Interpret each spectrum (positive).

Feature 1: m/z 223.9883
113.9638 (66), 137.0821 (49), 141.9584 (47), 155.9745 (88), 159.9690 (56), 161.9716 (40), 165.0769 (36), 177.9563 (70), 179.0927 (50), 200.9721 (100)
Likely inorganic or metal-containing ion. A better scan would help confirm this. Estimated probability 0.78. It comes off at 390 s.

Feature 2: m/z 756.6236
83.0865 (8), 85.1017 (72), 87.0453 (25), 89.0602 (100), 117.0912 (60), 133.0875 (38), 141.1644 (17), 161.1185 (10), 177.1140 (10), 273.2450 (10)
Small ions: 141.1644 C10H21+, 117.0912 C6H13O2+, 89.0602 C4H9O2+, 85.1017 C6H13+. Possible markers: 89.0602 (polyethylene glycol unit). It comes off at 390 s.

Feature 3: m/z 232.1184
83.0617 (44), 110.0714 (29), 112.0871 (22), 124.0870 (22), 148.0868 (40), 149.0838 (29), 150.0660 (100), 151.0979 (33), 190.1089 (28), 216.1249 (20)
Best ion formula, uncertain: C11H14N5O+. This ion alone may not settle the call. Estimated probability 0.82. It comes off at 391 s.
Annotated peaks: 110.0714: C5H8N3+; 112.0871: C5H10N3+; 124.0870: C6H10N3+; 148.0868: C8H10N3+; 149.0838: C9H11NO+•; 150.0660: C7H8N3O+; 151.0979: C7H11N4+; 190.1089: C9H12N5+

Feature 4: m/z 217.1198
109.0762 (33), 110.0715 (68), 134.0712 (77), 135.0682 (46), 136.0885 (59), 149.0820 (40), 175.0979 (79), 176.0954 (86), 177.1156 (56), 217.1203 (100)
Best ion formula, uncertain: C10H13N6+. The call may need more than this one scan. It comes off at 393 s.

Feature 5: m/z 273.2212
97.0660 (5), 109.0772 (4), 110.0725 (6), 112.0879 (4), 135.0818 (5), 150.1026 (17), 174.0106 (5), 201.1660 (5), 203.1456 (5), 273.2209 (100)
No confident match or formula. It comes off at 393 s.

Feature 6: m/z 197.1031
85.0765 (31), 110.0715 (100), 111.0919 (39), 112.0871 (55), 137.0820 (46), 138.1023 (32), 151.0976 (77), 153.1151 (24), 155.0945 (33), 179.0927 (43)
Ion C8H13N4O2+, likely [M+H]+ of C8H12N4O2; structure open. Estimated probability 0.85. It comes off at 394 s.
Annotated peaks: 85.0765: C4H9N2+; 110.0715: C5H8N3+; 111.0919: C6H11N2+; 112.0871: C5H10N3+; 137.0820: C6H9N4+; 138.1023: C7H12N3+; 151.0976: C7H11N4+; 179.0927: C8H11N4O+
Ranked candidates for C8H12N4O2 [M+H]+: 2-acetamido-3-(1H-imidazol-5-yl)propanamide, CC(=O)NC(Cc1cnc[nH]1)C(N)=O, p=9%; N-acetyl-2-amino-3-(1H-imidazol-5-yl)propanamide, CC(=O)NC(=O)C(N)Cc1cnc[nH]1, p=6%; CC(=N)NC(Cc1cnc[nH]1)C(=O)O (in silico), p=3%; not listed, p=82%

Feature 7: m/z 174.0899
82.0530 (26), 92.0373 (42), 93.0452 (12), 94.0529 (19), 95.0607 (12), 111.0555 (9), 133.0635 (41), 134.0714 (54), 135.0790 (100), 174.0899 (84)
Small ions: 134.0714 C7H8N3+, 95.0607 C5H7N2+. It comes off at 394 s.

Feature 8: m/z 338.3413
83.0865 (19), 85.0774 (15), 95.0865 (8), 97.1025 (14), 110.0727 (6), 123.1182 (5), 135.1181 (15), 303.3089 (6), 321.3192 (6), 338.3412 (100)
A weak lead: FA 22:1 amide, C22H43NO, [M+H]+. Estimated probability 0.52. It comes off at 395 s.
Annotated peaks: 83.0865: C6H11+; 95.0865: C7H11+; 123.1182: C9H15+; 135.1181: C10H15+; 338.3412: C22H44NO+ (precursor)

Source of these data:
Mass spectrometer: Q Exactive
Run type: blank
Data set: MS Human Habitat Group 4
